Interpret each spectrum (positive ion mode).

spec = Spectrum(title="F1", charge="1+", pepmass=395.2769, data={67.0546: (302, "C5H7+"), 71.0858: (309, "C5H11+"), 81.0700: (774, "C6H9+"), 95.0856: (397, "C7H11+"), 100.0756: 1445, 101.0790: 401, 223.1304: (1249, "C11H20NaO3+"), 251.1255: (306, "C12H20NaO4+"), 277.1415: 270, 395.2773: (9999, "C21H40NaO5+ (precursor)")})
Tentative composition C21H40NaO5+. This ion alone may not settle the call. Estimated probability 0.75. Retention time: 369 s.

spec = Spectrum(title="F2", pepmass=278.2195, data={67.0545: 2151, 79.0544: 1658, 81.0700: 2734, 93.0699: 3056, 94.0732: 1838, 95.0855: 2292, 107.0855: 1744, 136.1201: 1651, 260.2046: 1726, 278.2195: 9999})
Composition C18H29O2+; not identified further. Likely class: Fatty Acyls. What was isolated is the M+1 isotope of that ion. Estimated probability 0.98. Retention time: 370 s.

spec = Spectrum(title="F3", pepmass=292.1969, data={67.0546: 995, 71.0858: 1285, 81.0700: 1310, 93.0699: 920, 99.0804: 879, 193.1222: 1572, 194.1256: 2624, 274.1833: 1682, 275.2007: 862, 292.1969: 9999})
Fragments with one fitting formula: 81.0700 C6H9+, 71.0858 C5H11+, 67.0546 C5H7+. Retention time: 371 s.

spec = Spectrum(title="F4", pepmass=411.3574, data={67.0546: (1783, "C5H7+"), 71.0858: (1623, "C5H11+"), 81.0700: (4392, "C6H9+"), 84.0809: (9999, "C5H10N+"), 97.1012: (1048, "C7H13+"), 99.0804: (1766, "C6H11O+"), 129.1022: (6630, "C6H13N2O+"), 130.0862: (4099, "C6H12NO2+"), 147.1126: (2043, "C6H15N2O2+"), 411.3581: (4675, "C24H47N2O3+ (precursor)")})
C24H47N2O3+; most likely C24H46N2O3 as [M+H]+. No structure assigned. A better scan would help confirm this. Estimated probability 0.78. Retention time: 374 s.

spec = Spectrum(title="F5", pepmass=663.4432, data={95.0856: (621, "C7H11+"), 195.0993: (794, "C9H16NaO3+"), 333.2029: (1304, "C18H30NaO4+"), 335.2189: (3891, "C18H32NaO4+"), 349.1988: (701, "C18H30NaO5+"), 351.2144: (9999, "C18H32NaO5+"), 353.1691: 701, 353.2319: (1477, "C20H33O5+"), 355.1855: 844, 663.4421: (8095, "C36H64NaO9+ (precursor)")})
Tentative composition C36H64NaO9+. A better scan would help confirm this. Estimated probability 0.73. Retention time: 374 s.

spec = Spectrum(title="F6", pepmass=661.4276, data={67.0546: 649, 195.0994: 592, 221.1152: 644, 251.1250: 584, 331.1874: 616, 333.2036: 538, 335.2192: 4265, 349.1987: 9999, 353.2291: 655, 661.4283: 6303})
Fragments with one fitting formula: 67.0546 C5H7+. Formula candidates: C36H62NaO9+ (score 0.23, explains 97%). Retention time: 374 s.

spec = Spectrum(title="F7", charge="1+", pepmass=665.4590, data={195.0991: (687, "C9H16NaO3+"), 335.2188: (2817, "C18H32NaO4+"), 353.2297: (9999, "C18H34NaO5+"), 665.4594: (4931, "C36H66NaO9+ (precursor)")})
C36H66NaO9+; most likely C36H66O9 as [M+Na]+. No structure assigned. A better scan would help confirm this. Estimated probability 0.70. Retention time: 375 s.

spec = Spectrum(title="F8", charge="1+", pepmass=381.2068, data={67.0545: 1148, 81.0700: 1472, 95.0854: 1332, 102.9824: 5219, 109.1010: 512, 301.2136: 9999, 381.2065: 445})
Fragments with one fitting formula: 109.1010 C8H13+, 95.0854 C7H11+, 81.0700 C6H9+, 67.0545 C5H7+. Retention time: 376 s.

spec = Spectrum(title="F9", charge="1+", pepmass=296.2580, data={67.0545: (7900, "C5H7+"), 71.0858: (7489, "C5H11+"), 81.0700: (9999, "C6H9+"), 93.0698: (5292, "C7H9+"), 95.0855: (8959, "C7H11+"), 99.0804: (6000, "C6H11O+"), 107.0855: (4877, "C8H11+"), 109.1011: (6186, "C8H13+"), 278.2194: 9364, 279.2318: (6132, "C18H31O2+ loss of NH3")})
Tentative composition C18H34NO2+. Estimated probability 0.71. Retention time: 378 s.

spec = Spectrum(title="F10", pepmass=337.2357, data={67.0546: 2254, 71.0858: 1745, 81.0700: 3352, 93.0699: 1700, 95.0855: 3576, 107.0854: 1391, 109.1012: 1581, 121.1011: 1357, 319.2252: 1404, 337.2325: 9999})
Precursor loses H2O to 319.2252. Fragments with one fitting formula: 109.1012 C8H13+, 107.0854 C8H11+, 95.0855 C7H11+, 93.0699 C7H9+, 81.0700 C6H9+, 71.0858 C5H11+, 67.0546 C5H7+. Retention time: 379 s.

spec = Spectrum(title="F11", pepmass=353.2122, data={57.0704: (1955, "C4H9+"), 67.0545: (2483, "C5H7+"), 71.0858: (1777, "C5H11+"), 81.0700: (3420, "C6H9+"), 93.0699: (1511, "C7H9+"), 95.0855: (3159, "C7H11+"), 109.1012: (2252, "C8H13+"), 169.1223: (2123, "C10H17O2+"), 279.2320: 1299, 305.2450: 9999})
Tentative composition C23H29O3+. Possibly formed in the source. Estimated probability 0.58. Retention time: 382 s.

spec = Spectrum(title="F12", pepmass=309.1879, data={67.0545: (1038, "C5H7+"), 81.0700: (1728, "C6H9+"), 93.0699: (1067, "C7H9+"), 95.0855: (1295, "C7H11+"), 97.0106: (1100, "C5H5S+"), 109.1012: (903, "C8H13+"), 111.0263: (1301, "C6H7S+"), 167.0888: (9999, "C10H15S+"), 277.2161: (1167, "C18H29O2+ loss of S"), 291.2005: 956})
Tentative composition C18H29O2S+. Estimated probability 0.69. Retention time: 384 s.

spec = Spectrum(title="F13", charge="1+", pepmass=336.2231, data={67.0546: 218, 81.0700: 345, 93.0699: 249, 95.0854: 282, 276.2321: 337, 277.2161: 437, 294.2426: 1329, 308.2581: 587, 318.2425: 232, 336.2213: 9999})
Fragments with one fitting formula: 95.0854 C7H11+, 93.0699 C7H9+, 81.0700 C6H9+, 67.0546 C5H7+. Retention time: 385 s.

spec = Spectrum(title="F14", charge="1+", pepmass=451.3029, data={67.0545: (258, "C5H7+"), 81.0700: (293, "C6H9+"), 95.0854: (229, "C7H11+"), 109.1011: (206, "C8H13+"), 195.0991: (1506, "C9H16NaO3+"), 235.1301: (410, "C12H20NaO3+"), 317.2086: (183, "C18H30NaO3+"), 335.2188: (2522, "C18H32NaO4+"), 433.2882: 393, 451.3026: (9999, "C24H44NaO6+ (precursor)")})
Tentative composition C24H44NaO6+. Estimated probability 0.50. Retention time: 388 s.

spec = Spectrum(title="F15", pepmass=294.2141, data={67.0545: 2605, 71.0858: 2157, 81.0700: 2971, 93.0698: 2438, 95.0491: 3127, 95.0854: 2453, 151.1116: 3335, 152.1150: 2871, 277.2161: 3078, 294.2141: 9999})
Composition C18H29O3+; not identified further. Likely class: Fatty Acyls. What was isolated is the M+1 isotope of that ion. Estimated probability 0.95. Retention time: 389 s.

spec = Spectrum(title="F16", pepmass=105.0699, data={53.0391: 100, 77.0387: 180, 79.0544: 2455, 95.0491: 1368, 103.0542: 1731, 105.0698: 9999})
Composition C8H9+; not identified further. Retention time: 391 s.

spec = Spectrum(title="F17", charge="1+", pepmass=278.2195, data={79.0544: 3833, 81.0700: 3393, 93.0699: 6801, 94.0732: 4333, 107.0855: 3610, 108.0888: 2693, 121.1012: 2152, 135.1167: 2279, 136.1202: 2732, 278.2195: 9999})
Composition C18H29O2+; not identified further. What was isolated is the M+1 isotope of that ion. Estimated probability 0.98. Retention time: 393 s.

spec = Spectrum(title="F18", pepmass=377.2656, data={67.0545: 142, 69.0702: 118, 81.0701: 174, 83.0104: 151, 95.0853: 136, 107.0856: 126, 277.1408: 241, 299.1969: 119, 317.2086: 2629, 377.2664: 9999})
Fragments with one fitting formula: 95.0853 C7H11+, 81.0701 C6H9+, 67.0545 C5H7+. Retention time: 394 s.

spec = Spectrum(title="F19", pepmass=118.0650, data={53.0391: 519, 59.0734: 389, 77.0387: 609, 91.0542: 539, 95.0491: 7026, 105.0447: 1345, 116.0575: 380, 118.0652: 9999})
Tentative composition C8H8N+. Retention time: 394 s.

spec = Spectrum(title="F20", charge="1+", pepmass=171.1166, data={55.0547: (8842, "C4H7+"), 69.0702: (2046, "C5H9+"), 81.0700: (1852, "C6H9+ loss of C7H6"), 83.0856: (5322, "C6H11+ loss of C7H4"), 97.1011: 8114, 107.0854: (2137, "C8H11+ loss of C5H4"), 125.0960: 1980, 129.0697: (5512, "C10H9+ loss of C3H6"), 143.0854: (1920, "C11H11+ loss of C2H4"), 171.1167: (9999, "C13H15+ (precursor)")})
Tentative composition C13H15+. Estimated probability 0.77. Retention time: 395 s.

spec = Spectrum(title="F21", pepmass=143.0854, data={55.0547: (3044, "C4H7+ loss of C7H4"), 69.0702: 504, 79.0544: (453, "C6H7+ loss of C5H4"), 81.0701: 446, 83.0856: 2114, 97.1012: 2749, 107.0855: 411, 125.0960: 736, 128.0620: (6274, "C10H8+•"), 143.0855: (9999, "C11H11+ (precursor)")})
Tentative composition C11H11+. Possibly formed in the source. Estimated probability 0.74. Retention time: 397 s.

spec = Spectrum(title="F22", charge="1+", pepmass=663.4412, data={195.0991: (4621, "C9H16NaO3+"), 251.1256: (5346, "C12H20NaO4+"), 263.1252: (9086, "C13H20NaO4+"), 277.1410: (6186, "C14H22NaO4+"), 281.1357: (7953, "C13H22NaO5+"), 333.2038: (2754, "C18H30NaO4+"), 335.2193: (6762, "C18H32NaO4+"), 351.2144: (9999, "C18H32NaO5+"), 353.2295: (2807, "C18H34NaO5+"), 663.4442: (5903, "C36H64NaO9+ (precursor)")})
C36H64NaO9+; most likely C36H64O9 as [M+Na]+. No structure assigned. Estimated probability 0.76. Retention time: 397 s.

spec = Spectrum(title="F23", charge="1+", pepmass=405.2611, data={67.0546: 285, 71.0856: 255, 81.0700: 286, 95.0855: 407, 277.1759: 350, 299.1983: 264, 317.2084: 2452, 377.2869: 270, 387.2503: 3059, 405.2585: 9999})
Precursor loses H2O to 387.2503. Fragments with one fitting formula: 95.0855 C7H11+, 81.0700 C6H9+, 71.0856 C5H11+, 67.0546 C5H7+. Formula candidates: C22H38NaO5+ (score 0.44, explains 84%). Retention time: 398 s.

spec = Spectrum(title="F24", charge="1+", pepmass=365.2680, data={67.0545: (5366, "C5H7+"), 81.0700: (8393, "C6H9+"), 87.0441: (9999, "C4H7O2+"), 93.0699: (3615, "C7H9+"), 95.0855: (7206, "C7H11+"), 107.0855: (3755, "C8H11+"), 109.1011: (5463, "C8H13+"), 121.1011: 3427, 261.2212: (5214, "C18H29O+"), 365.2661: (3708, "C20H38NaO4+ (precursor)")})
C20H38NaO4+; most likely C20H38O4 as [M+Na]+. No structure assigned. Estimated probability 0.84. Retention time: 399 s.
Possible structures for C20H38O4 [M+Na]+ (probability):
  12-acetyloxyoctadecanoic acid, CCCCCCC(CCCCCCCCCCC(=O)O)OC(C)=O: 6%
  9-acetyloxyoctadecanoic acid, CCCCCCCCCC(CCCCCCCC(=O)O)OC(C)=O: 6%
  8-acetyloxyoctadecanoic acid, CCCCCCCCCCC(CCCCCCC(=O)O)OC(C)=O: 5%
  10-acetyloxyoctadecanoic acid, CCCCCCCCC(CCCCCCCCC(=O)O)OC(C)=O: 5%
  not listed: 78%

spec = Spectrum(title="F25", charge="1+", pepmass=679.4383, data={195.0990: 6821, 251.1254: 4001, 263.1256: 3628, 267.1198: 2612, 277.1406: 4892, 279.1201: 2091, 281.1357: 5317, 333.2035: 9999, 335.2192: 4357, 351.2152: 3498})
Formula candidates: C36H64NaO10+ (score 0.31, explains 96%). Retention time: 399 s.

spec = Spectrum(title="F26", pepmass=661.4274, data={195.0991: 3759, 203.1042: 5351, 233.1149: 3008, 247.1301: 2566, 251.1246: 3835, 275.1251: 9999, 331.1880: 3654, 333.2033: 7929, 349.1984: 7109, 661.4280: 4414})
Not annotated. Retention time: 399 s.

spec = Spectrum(title="F27", pepmass=561.3408, data={67.0545: (4184, "C5H7+"), 69.0701: (2919, "C5H9+"), 81.0700: (7004, "C6H9+"), 83.0856: (2812, "C6H11+"), 95.0855: (6724, "C7H11+"), 97.1011: (2241, "C7H13+"), 109.1011: (3502, "C8H13+"), 121.1011: 1990, 135.1167: (1747, "C10H15+"), 283.1150: (9999, "C12H20NaO6+")})
Tentative composition C30H50NaO8+. The call may need more than this one scan. Estimated probability 0.57. Retention time: 403 s.

spec = Spectrum(title="F28", charge="1+", pepmass=503.3362, data={81.0700: (6127, "C6H9+"), 97.1011: (6327, "C7H13+"), 107.0855: (4807, "C8H11+"), 125.0960: (4870, "C8H13O+"), 153.0908: (5751, "C9H13O2+"), 225.0733: 8876, 275.1251: 9999, 467.3151: (6576, "C30H43O4+ loss of 2 H2O"), 485.3228: 5126, 503.3342: (5786, "C30H47O6+ (precursor)")})
Composition C30H47O6+; not identified further. Estimated probability 0.92. Retention time: 406 s.

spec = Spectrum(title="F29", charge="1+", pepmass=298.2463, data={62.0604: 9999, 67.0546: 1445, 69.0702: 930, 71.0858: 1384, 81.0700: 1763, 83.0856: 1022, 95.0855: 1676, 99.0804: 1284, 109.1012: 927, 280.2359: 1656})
Tentative composition C18H33O3+. What was isolated is the M+1 isotope of that ion. Retention time: 408 s.

spec = Spectrum(title="F30", charge="1+", pepmass=479.3347, data={67.0545: (1065, "C5H7+"), 81.0700: (1689, "C6H9+"), 93.0698: (1022, "C7H9+"), 95.0856: (1220, "C7H11+"), 107.0854: (857, "C8H11+"), 109.1012: (1273, "C8H13+"), 121.1011: 810, 261.2214: (1539, "C18H29O+"), 335.2191: (2225, "C18H32NaO4+"), 479.3362: (9999, "C26H48NaO6+ (precursor)")})
Tentative composition C26H48NaO6+. This ion alone may not settle the call. Estimated probability 0.87. Retention time: 409 s.

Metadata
Source given for the study: environmental samples
Mass spectrometer: Q Exactive
Method: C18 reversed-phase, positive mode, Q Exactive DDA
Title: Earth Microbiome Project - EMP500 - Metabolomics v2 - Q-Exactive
